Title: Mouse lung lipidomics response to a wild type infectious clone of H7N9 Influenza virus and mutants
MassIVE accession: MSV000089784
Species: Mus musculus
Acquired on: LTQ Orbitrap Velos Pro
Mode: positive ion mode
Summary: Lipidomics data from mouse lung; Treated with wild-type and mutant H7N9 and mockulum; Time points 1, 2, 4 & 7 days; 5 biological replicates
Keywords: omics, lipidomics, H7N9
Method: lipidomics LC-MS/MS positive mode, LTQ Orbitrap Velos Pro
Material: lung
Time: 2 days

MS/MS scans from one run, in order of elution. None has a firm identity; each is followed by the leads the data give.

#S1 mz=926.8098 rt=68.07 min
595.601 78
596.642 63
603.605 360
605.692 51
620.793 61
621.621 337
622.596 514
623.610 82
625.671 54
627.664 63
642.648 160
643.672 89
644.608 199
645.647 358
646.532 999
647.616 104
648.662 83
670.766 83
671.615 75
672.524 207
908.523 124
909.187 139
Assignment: Best ion formula, uncertain: C59H108NO6+.

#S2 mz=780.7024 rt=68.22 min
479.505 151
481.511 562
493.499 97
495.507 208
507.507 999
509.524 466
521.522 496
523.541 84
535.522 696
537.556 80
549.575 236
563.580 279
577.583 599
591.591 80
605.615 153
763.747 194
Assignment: The ion is C48H94NO6+. A better scan would help confirm this.

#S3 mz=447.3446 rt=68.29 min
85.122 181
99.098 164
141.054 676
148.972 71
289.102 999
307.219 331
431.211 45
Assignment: Best ion formula, uncertain: C28H47O4+. Some main peaks are unassigned, so the spectrum may be mixed.

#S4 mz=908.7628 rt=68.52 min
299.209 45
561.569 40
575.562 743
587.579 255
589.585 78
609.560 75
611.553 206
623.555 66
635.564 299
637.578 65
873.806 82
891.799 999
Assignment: Best ion formula, uncertain: C58H102NO6+.

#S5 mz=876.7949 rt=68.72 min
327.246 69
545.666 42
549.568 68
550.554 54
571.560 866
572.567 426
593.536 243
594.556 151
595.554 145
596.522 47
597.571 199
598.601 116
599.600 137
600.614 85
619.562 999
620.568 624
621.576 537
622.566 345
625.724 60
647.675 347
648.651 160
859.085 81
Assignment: Best ion formula, uncertain: C55H106NO6+. (p = 0.88).
Annotated peaks: 550.554 = C36H72NO2+; 596.522 = C36H70NO5+; 598.601 = C42H78O+•; 599.600 = C41H77NO+•; 619.562 = C40H75O4+; 621.576 = C40H77O4+

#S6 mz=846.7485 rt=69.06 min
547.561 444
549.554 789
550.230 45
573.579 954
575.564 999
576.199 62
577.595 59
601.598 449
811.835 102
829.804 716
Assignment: The ion is C53H100NO6+. A better scan would help confirm this.

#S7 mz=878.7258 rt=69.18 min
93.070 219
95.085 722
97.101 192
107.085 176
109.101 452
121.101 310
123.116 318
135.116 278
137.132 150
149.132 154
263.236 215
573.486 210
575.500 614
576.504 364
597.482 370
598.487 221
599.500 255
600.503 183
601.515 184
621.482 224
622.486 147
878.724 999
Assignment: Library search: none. Formula: undetermined. Small ions: 149.132 C11H17+, 137.132 C10H17+, 135.116 C10H15+, 123.116 C9H15+, 121.101 C9H13+, 109.101 C8H13+, 107.085 C8H11+, 97.101 C7H13+, 95.085 C7H11+, 93.070 C7H9+.

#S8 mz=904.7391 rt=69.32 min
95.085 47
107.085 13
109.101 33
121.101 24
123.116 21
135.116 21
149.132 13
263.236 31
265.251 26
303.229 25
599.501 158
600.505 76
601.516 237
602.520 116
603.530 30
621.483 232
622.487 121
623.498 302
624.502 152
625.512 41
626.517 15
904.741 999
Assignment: Best ion formula, uncertain: C57H100NaO6+.

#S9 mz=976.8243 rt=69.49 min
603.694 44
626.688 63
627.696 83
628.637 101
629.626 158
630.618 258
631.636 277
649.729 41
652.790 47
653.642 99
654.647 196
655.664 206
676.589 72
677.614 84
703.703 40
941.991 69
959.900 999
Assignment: Best ion formula, uncertain: C63H110NO6+.

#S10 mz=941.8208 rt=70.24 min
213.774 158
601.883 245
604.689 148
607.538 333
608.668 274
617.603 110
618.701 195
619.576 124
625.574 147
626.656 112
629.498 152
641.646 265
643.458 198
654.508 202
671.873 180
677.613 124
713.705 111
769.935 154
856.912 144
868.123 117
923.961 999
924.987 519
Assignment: Best ion formula, uncertain: C59H109N2O6+. This ion alone may not settle the call.

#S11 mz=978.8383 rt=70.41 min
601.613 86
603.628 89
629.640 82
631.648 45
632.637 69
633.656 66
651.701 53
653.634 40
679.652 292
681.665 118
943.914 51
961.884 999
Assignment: Best ion formula, uncertain: C63H112NO6+. A better scan would help confirm this. Some main peaks are unassigned, so the spectrum may be mixed.

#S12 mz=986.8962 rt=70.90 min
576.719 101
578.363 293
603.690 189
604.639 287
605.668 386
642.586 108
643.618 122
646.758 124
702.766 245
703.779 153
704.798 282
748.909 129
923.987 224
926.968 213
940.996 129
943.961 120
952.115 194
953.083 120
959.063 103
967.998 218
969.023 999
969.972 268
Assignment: Best ion formula, uncertain: C63H118NO6+. What was isolated is the M+2 isotope of that ion.

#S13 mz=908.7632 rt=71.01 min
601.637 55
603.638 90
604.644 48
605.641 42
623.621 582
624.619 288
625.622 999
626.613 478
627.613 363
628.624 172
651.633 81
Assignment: Best ion formula, uncertain: C58H102NO6+.

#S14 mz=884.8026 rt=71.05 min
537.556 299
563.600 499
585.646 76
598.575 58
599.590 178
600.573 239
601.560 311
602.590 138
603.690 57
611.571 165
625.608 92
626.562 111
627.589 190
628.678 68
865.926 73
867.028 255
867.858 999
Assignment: Best ion formula, uncertain: C57H106NO5+.

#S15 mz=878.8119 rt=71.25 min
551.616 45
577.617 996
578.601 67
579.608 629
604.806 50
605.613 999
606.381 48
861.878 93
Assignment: The ion is C55H108NO6+. A better scan would help confirm this.

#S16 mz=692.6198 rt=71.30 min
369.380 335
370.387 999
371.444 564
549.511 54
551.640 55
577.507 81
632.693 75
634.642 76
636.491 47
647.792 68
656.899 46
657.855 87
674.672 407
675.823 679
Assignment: Likely inorganic or metal-containing ion. (p = 0.65)

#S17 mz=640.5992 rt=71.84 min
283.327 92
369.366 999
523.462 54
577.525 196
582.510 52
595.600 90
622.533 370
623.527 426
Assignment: Best ion formula, uncertain: C43H78NO2+. A better scan would help confirm this. Some main peaks are unassigned, so the spectrum may be mixed.

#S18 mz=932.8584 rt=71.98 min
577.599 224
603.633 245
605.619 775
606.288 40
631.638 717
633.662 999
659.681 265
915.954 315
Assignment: Best ion formula, uncertain: C59H114NO6+.

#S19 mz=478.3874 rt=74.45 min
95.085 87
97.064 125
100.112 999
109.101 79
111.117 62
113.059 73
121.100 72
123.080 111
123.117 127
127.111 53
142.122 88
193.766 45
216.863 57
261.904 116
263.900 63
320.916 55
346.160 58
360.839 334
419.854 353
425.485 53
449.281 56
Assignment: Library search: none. Formula: undetermined. Small ions: 127.111 C8H15O+, 123.117 C9H15+, 121.100 C9H13+, 111.117 C8H15+, 109.101 C8H13+, 100.112 C6H14N+, 95.085 C7H11+.

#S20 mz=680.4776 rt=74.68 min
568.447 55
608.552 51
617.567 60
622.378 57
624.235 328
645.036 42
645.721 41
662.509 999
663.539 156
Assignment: Best ion formula, uncertain: C42H67NO4P+. This ion alone may not settle the call. Some main peaks are unassigned, so the spectrum may be mixed.

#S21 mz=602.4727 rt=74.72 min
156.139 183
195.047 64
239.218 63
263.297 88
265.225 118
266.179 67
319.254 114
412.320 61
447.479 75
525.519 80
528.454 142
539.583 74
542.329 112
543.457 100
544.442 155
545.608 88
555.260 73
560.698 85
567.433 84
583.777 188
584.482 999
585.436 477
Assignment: Best ion formula, uncertain: C37H64NO5+. A better scan would help confirm this.

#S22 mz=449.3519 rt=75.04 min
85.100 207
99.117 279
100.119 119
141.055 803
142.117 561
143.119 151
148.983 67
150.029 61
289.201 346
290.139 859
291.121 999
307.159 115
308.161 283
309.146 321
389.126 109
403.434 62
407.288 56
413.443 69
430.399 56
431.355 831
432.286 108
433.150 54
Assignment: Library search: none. Formula: undetermined. Small ions: 150.029 C6H4N3O2+, 141.055 C7H9O3+, 99.117 C7H15+.
